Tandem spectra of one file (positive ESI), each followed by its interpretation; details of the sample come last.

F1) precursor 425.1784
69.034 | 2 <C4H5O+>; 70.066 | 1; 81.034 | 3 <C5H5O+>; 91.055 | 1 <C7H7+>; 97.029 | 2 <C5H5O2+>; 101.009 | 1; 109.029 | 2 <C6H5O2+>; 119.019 | 4; 126.055 | 1; 127.039 | 22 <C6H7O3+>; 137.023 | 16 <C7H5O3+>; 143.019 | 2 <C2H7O7+>; 155.034 | 1 <C7H7O4+>; 161.030 | 3; 185.043 | 2 <C6H10NaO5+>; 187.112 | 1 <C13H15O+>; 203.052 | 1 <C6H12NaO6+>; 215.107 | 1 <C14H15O2+>; 245.117 | 1; 263.127 | 3 <C13H20NaO4+>; 269.088 | 2 <C9H17O9+>; 279.146 | 1; 281.066 | 2; 305.128 | 1; 323.134 | 9 <C13H23O9+>; 341.145 | 2; 365.147 | 1; 425.178 | 100 <C19H30NaO9+ (precursor)>
Assignment: Ion formula probably C19H30NaO9+. The call may need more than this one scan. Collision energy 27.5.
Possible structures for C19H30O9 [M+Na]+ (probability): C=CC(C)(CCC=C(C)C)OC1OC(COC(=O)CC(=O)O)C(O)C(O)C1O, p=14%; CC(C)=CCCC(C)=CCOC1OC(COC(=O)CC(=O)O)C(O)C(O)C1O, p=12%; other, p=74%

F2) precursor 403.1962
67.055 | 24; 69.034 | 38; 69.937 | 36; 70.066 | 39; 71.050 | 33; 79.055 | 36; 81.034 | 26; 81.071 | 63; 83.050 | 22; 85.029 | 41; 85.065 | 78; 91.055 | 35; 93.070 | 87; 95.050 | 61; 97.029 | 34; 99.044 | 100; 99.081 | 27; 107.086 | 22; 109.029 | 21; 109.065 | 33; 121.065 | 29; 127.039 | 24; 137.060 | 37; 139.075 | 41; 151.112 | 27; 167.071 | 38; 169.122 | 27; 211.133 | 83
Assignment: Fragments with one fitting formula: 169.122 C10H17O2+, 167.071 C9H11O3+, 151.112 C10H15O+, 137.060 C8H9O2+, 127.039 C6H7O3+, 121.065 C8H9O+, 109.065 C7H9O+, 109.029 C6H5O2+, 107.086 C8H11+, 99.081 C6H11O+, 99.044 C5H7O2+, 97.029 C5H5O2+, 95.050 C6H7O+, 93.070 C7H9+, 91.055 C7H7+, 85.065 C5H9O+, 83.050 C5H7O+, 79.055 C6H7+. No confident formula. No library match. Collision energy 27.5.

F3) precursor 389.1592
55.019 | 37 <C3H3O+>; 65.039 | 10 <C5H5+>; 67.055 | 11 <C5H7+>; 79.055 | 8 <C6H7+>; 81.071 | 8 <C6H9+>; 85.029 | 12 <C4H5O2+>; 91.055 | 9 <C7H7+>; 93.071 | 7 <C7H9+>; 95.050 | 10 <C6H7O+>; 103.055 | 16 <C8H7+>; 107.049 | 9 <C7H7O+>; 129.070 | 9 <C10H9+>; 131.049 | 24 <C9H7O+>; 137.060 | 33 <C8H9O2+>; 149.060 | 12 <C9H9O2+>; 157.065 | 8 <C11H9O+>; 163.075 | 9 <C10H11O2+>; 167.071 | 27 <C9H11O3+>; 171.066 | 9 <C8H11O4+>; 175.076 | 19 <C11H11O2+>; 177.055 | 37 <C10H9O3+>; 181.050 | 100 <C9H9O4+>; 189.091 | 11 <C12H13O2+>; 191.179 | 7; 209.081 | 54 <C11H13O4+>; 339.123 | 7 <C20H19O5+>; 371.148 | 7; 389.159 | 35 <C21H25O7+ (precursor)>
Assignment: C21H25O7+; most likely C21H24O7 as [M+H]+. No structure assigned. Class: Furanoid lignans. Collision energy 27.5.
Possible structures for C21H24O7 [M+H]+ (probability): Medioresil, COc1cc(C2OCC3C(c4cc(OC)c(O)c(OC)c4)OCC23)ccc1O, p=12%; COc1cc(CC2COCC2C(=O)c2cc(OC)c(O)c(OC)c2)ccc1O (in silico), p=11%; other, p=77%

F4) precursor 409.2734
55.055 | 16 <C4H7+>; 67.055 | 33 <C5H7+>; 79.055 | 21 <C6H7+>; 81.071 | 29 <C6H9+>; 91.055 | 36 <C7H7+>; 93.070 | 37 <C7H9+>; 95.050 | 41 <C6H7O+>; 95.086 | 40 <C7H11+>; 105.070 | 100 <C8H9+>; 107.086 | 31 <C8H11+>; 109.101 | 15 <C8H13+>; 117.070 | 16 <C9H9+>; 119.086 | 67 <C9H11+>; 121.065 | 15 <C8H9O+>; 121.101 | 22 <C9H13+>; 123.081 | 18 <C8H11O+>; 131.086 | 19 <C10H11+>; 133.101 | 17 <C10H13+>; 145.101 | 38 <C11H13+>; 147.117 | 38 <C11H15+>; 151.075 | 19 <C9H11O2+>; 157.102 | 23 <C12H13+>; 159.117 | 15 <C12H15+>; 165.091 | 27 <C10H13O2+>; 175.112 | 26 <C12H15O+>; 203.143 | 17 <C14H19O+>; 221.154 | 56 <C14H21O2+>; 409.271 | 47 <C27H37O3+ (precursor)>
Assignment: C27H37O3+; most likely C27H36O3 as [M+H]+. No structure assigned. Collision energy 27.5.
Possible structures for C27H36O3 [M+H]+ (probability): Apo-10'-violaxanthal, CC(C=CC=O)=CC=CC=C(C)C=CC=C(C)C=CC12OC1(C)CC(O)CC2(C)C, p=23%; CC(C=CC=O)=CC=CC=C(C)C=CC=C(C)C1C=C2C(C)(C)CC(O)CC2(C)O1 (in silico), p=5%; CC(=O)CCCC(C)(C)C(=O)C=CC(C)=CC=CC(C)=CC=CC=C(C)C=CC=O, p=3%; other, p=69%

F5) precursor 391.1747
55.055 | 5 <C4H7+>; 69.034 | 5 <C4H5O+>; 79.055 | 8 <C6H7+>; 85.029 | 7 <C4H5O2+>; 91.055 | 15 <C7H7+>; 93.070 | 6 <C7H9+>; 95.050 | 4 <C6H7O+>; 97.029 | 4 <C5H5O2+>; 105.071 | 7 <C8H9+>; 107.049 | 7 <C7H7O+>; 121.065 | 7 <C8H9O+>; 125.096 | 5 <C8H13O+>; 129.070 | 8 <C10H9+>; 131.049 | 5 <C9H7O+>; 137.060 | 13 <C8H9O2+>; 149.023 | 19 <C8H5O3+>; 149.060 | 5 <C9H9O2+>; 151.039 | 5 <C8H7O3+>; 161.060 | 100 <C10H9O2+>; 161.096 | 23 <C11H13O+>; 167.071 | 26 <C9H11O3+>; 174.067 | 6; 175.075 | 6 <C11H11O2+>; 181.086 | 12 <C10H13O3+>; 189.091 | 65 <C12H13O2+>; 191.071 | 4 <C11H11O3+>; 207.102 | 52 <C12H15O3+>; 317.139 | 5 <C18H21O5+>
Assignment: C21H27O7+; most likely C21H26O7 as [M+H]+. No structure assigned. Collision energy 27.5.

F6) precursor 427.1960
53.039 | 16 <C4H5+>; 55.055 | 17 <C4H7+>; 57.034 | 19 <C3H5O+>; 67.055 | 23 <C5H7+>; 69.034 | 39 <C4H5O+>; 71.050 | 16 <C4H7O+>; 79.055 | 25 <C6H7+>; 81.034 | 100 <C5H5O+>; 81.071 | 21 <C6H9+>; 83.050 | 37 <C5H7O+>; 85.029 | 16 <C4H5O2+>; 91.055 | 15 <C7H7+>; 93.070 | 33 <C7H9+>; 95.086 | 17 <C7H11+>; 97.029 | 40 <C5H5O2+>; 99.044 | 16 <C5H7O2+>; 107.086 | 15 <C8H11+>; 109.029 | 15 <C6H5O2+>; 111.044 | 17 <C6H7O2+>; 127.039 | 35 <C6H7O3+>; 135.117 | 28 <C10H15+>; 145.101 | 20 <C11H13+>; 153.128 | 32 <C10H17O+>; 163.112 | 31 <C11H15O+>; 181.122 | 29 <C11H17O2+>; 227.128 | 43 <C12H19O4+>; 353.159 | 18 <C18H25O7+>; 427.197 | 78 <C21H31O9+ (precursor)>
Assignment: Ion formula probably C21H31O9+. Collision energy 27.5.

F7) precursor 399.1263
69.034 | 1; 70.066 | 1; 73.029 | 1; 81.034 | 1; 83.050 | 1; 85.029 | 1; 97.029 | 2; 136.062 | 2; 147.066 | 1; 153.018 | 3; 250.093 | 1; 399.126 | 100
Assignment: Fragments with one fitting formula: 147.066 C6H11O4+, 136.062 C5H6N5+, 97.029 C5H5O2+, 83.050 C5H7O+. Ranked ion formulas (unconfirmed): C14H19N6O8+ 0.12. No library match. Collision energy 27.5.

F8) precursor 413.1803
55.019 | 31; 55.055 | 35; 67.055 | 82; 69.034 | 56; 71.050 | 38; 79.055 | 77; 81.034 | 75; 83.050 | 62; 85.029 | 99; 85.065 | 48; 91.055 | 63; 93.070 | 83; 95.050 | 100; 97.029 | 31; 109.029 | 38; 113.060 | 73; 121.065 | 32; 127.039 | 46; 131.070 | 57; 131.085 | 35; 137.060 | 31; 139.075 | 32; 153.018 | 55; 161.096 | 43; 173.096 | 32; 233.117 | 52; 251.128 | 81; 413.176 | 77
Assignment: Neutral losses: C6H10O5 to 251.128, C6H12O6 to 233.117. Fragments with one fitting formula: 139.075 C8H11O2+, 131.085 C10H11+, 131.070 C6H11O3+, 127.039 C6H7O3+, 121.065 C8H9O+, 113.060 C6H9O2+, 109.029 C6H5O2+, 95.050 C6H7O+, 93.070 C7H9+, 85.065 C5H9O+, 85.029 C4H5O2+. No confident formula. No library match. Collision energy 27.5.

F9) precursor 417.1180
91.055 | 8 <C7H7+>; 95.050 | 11 <C6H7O+>; 103.055 | 15 <C8H7+>; 104.062 | 9; 105.070 | 15 <C8H9+>; 107.050 | 6 <C7H7O+>; 115.054 | 11 <C9H7+>; 117.070 | 6 <C9H9+>; 123.044 | 14 <C7H7O2+>; 131.049 | 49 <C9H7O+>; 132.057 | 51 <C9H8O+•>; 133.029 | 7 <C8H5O2+>; 133.065 | 14 <C9H9O+>; 145.065 | 8 <C10H9O+>; 160.052 | 16 <C10H8O2+•>; 161.060 | 40 <C10H9O2+>; 167.070 | 100 <C9H11O3+>; 173.060 | 12 <C11H9O2+>; 175.075 | 6 <C11H11O2+>; 177.055 | 10 <C10H9O3+>; 181.049 | 36 <C9H9O4+>; 191.070 | 13 <C11H11O3+>; 192.078 | 37 <C11H12O3+•>; 207.029 | 11 <C10H7O5+>; 233.081 | 9 <C13H13O4+>; 255.065 | 88 <C15H11O4+>; 367.081 | 75 <C20H15O7+>; 387.144 | 13
Assignment: Tentatively Cleomiscosin C, COc1cc(C2Oc3c(OC)cc4ccc(=O)oc4c3OC2CO)cc(OC)c1O or a related isomer (C21H20O9, [M+H]+). Class: Coumarinolignans. Collision energy 27.5.
Possible structures for C21H20O9 [M+H]+ (probability): Cleomiscosin C, COc1cc(C2Oc3c(OC)cc4ccc(=O)oc4c3OC2CO)cc(OC)c1O, p=43%; Clemiscosin D, COc1cc(C2Oc3c(c(OC)cc4ccc(=O)oc34)OC2CO)cc(OC)c1O, p=20%; COc1cc2ccc(=O)oc2c2c1OC(CO)C(c1ccc(O)c(OC)c1OC)O2, p=3%; other, p=34%

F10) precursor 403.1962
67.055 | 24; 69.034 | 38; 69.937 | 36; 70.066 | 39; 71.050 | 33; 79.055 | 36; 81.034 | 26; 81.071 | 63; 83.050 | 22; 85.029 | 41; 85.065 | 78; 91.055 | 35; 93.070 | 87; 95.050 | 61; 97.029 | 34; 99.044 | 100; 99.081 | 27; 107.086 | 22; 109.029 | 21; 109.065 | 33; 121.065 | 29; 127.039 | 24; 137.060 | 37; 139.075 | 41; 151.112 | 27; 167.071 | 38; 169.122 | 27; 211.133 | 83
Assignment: Fragments with one fitting formula: 169.122 C10H17O2+, 167.071 C9H11O3+, 151.112 C10H15O+, 137.060 C8H9O2+, 127.039 C6H7O3+, 121.065 C8H9O+, 109.065 C7H9O+, 109.029 C6H5O2+, 107.086 C8H11+, 99.081 C6H11O+, 99.044 C5H7O2+, 97.029 C5H5O2+, 95.050 C6H7O+, 93.070 C7H9+, 91.055 C7H7+, 85.065 C5H9O+, 83.050 C5H7O+, 79.055 C6H7+. No confident formula. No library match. Collision energy 27.5.

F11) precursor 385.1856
57.034 | 5 <C3H5O+>; 61.029 | 4; 69.034 | 15 <C4H5O+>; 73.029 | 4; 79.055 | 4 <C6H7+>; 81.034 | 6 <C5H5O+>; 85.029 | 61 <C4H5O2+>; 85.066 | 6 <C5H9O+>; 87.044 | 4 <C4H7O2+>; 91.055 | 4; 93.070 | 11 <C7H9+>; 97.029 | 10 <C5H5O2+>; 105.070 | 6 <C8H9+>; 107.086 | 7 <C8H11+>; 119.086 | 15 <C9H11+>; 121.101 | 18 <C9H13+>; 127.039 | 5 <C6H7O3+>; 137.096 | 3; 145.101 | 6 <C11H13+>; 147.081 | 4; 163.112 | 16 <C11H15O+>; 167.070 | 9 <C9H11O3+>; 179.107 | 7 <C11H15O2+>; 205.122 | 100 <C13H17O2+>; 206.082 | 3; 207.137 | 6 <C13H19O2+>; 223.133 | 68 <C13H19O3+>; 385.186 | 33 <C19H29O8+ (precursor)>
Assignment: C19H29O8+; most likely C19H28O8 as [M+H]+. No structure assigned. Collision energy 27.5.

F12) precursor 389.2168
67.055 | 15 <C5H7+>; 69.034 | 15 <C4H5O+>; 71.050 | 27 <C4H7O+>; 79.055 | 11 <C6H7+>; 81.034 | 11 <C5H5O+>; 81.071 | 12 <C6H9+>; 85.029 | 24 <C4H5O2+>; 85.065 | 12 <C5H9O+>; 91.055 | 15 <C7H7+>; 93.070 | 12 <C7H9+>; 95.050 | 12 <C6H7O+>; 99.045 | 100 <C5H7O2+>; 105.070 | 12 <C8H9+>; 107.086 | 28 <C8H11+>; 109.066 | 10 <C7H9O+>; 119.086 | 14 <C9H11+>; 121.102 | 13 <C9H13+>; 123.081 | 20 <C8H11O+>; 123.117 | 11 <C9H15+>; 131.049 | 15 <C9H7O+>; 133.101 | 13 <C10H13+>; 135.081 | 16 <C9H11O+>; 137.060 | 12 <C8H9O2+>; 167.070 | 13 <C9H11O3+>; 169.123 | 16 <C10H17O2+>; 175.076 | 14 <C11H11O2+>; 183.138 | 20 <C11H19O2+>; 227.164 | 49 <C13H23O3+>
Assignment: C19H33O8+; most likely C19H32O8 as [M+H]+. No structure assigned. Collision energy 27.5.

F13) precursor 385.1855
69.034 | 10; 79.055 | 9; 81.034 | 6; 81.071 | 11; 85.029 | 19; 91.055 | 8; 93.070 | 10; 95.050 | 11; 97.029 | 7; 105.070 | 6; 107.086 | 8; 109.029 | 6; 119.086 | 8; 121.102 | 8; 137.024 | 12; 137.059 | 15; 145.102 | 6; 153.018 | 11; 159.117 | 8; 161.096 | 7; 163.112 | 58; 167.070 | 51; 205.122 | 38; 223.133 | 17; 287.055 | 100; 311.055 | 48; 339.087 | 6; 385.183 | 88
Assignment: Neutral losses: C6H10O5 to 223.133, C6H12O6 to 205.122. Fragments with one fitting formula: 163.112 C11H15O+, 159.117 C12H15+, 145.102 C11H13+, 121.102 C9H13+, 119.086 C9H11+, 109.029 C6H5O2+, 107.086 C8H11+, 105.070 C8H9+, 95.050 C6H7O+, 93.070 C7H9+, 91.055 C7H7+. No confident formula. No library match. Collision energy 27.5.

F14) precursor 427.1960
53.039 | 18 <C4H5+>; 55.019 | 18 <C3H3O+>; 55.055 | 19 <C4H7+>; 57.034 | 21 <C3H5O+>; 67.055 | 33 <C5H7+>; 69.034 | 46 <C4H5O+>; 69.071 | 17 <C5H9+>; 71.050 | 18 <C4H7O+>; 79.055 | 23 <C6H7+>; 81.034 | 100 <C5H5O+>; 81.071 | 38 <C6H9+>; 83.050 | 32 <C5H7O+>; 85.029 | 16 <C4H5O2+>; 93.070 | 35 <C7H9+>; 95.086 | 39 <C7H11+>; 97.029 | 45 <C5H5O2+>; 99.045 | 17 <C5H7O2+>; 107.086 | 28 <C8H11+>; 109.029 | 18 <C6H5O2+>; 111.044 | 19 <C6H7O2+>; 127.039 | 31 <C6H7O3+>; 135.117 | 27 <C10H15+>; 145.101 | 16 <C11H13+>; 153.127 | 28 <C10H17O+>; 163.112 | 26 <C11H15O+>; 181.122 | 28 <C11H17O2+>; 227.128 | 39 <C12H19O4+>; 427.196 | 70 <C21H31O9+ (precursor)>
Assignment: Ion formula probably C21H31O9+. Collision energy 27.5.

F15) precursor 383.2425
55.055 | 9 <C4H7+>; 57.034 | 3; 59.050 | 4 <C3H7O+>; 67.055 | 100 <C5H7+>; 69.071 | 4; 71.050 | 4; 79.055 | 5 <C6H7+>; 81.071 | 19 <C6H9+>; 83.086 | 7 <C6H11+>; 85.065 | 3; 91.055 | 9 <C7H7+>; 93.070 | 7 <C7H9+>; 95.086 | 9 <C7H11+>; 105.070 | 4; 107.086 | 5 <C8H11+>; 109.102 | 80 <C8H13+>; 111.081 | 3; 119.086 | 11 <C9H11+>; 121.101 | 4; 133.101 | 4; 135.117 | 2; 137.096 | 5 <C9H13O+>; 145.101 | 2; 155.107 | 5 <C9H15O2+>; 173.118 | 24 <C9H17O3+>; 383.244 | 23 <C21H35O6+ (precursor)>
Assignment: Ion formula probably C21H35O6+. The call may need more than this one scan. Collision energy 27.5.

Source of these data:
Species named by the depositors: Triadica sebifera
MS platform: Q Exactive
Project: Reference metabolome of Triadica sebifera, several tissues, redundant spectra removed
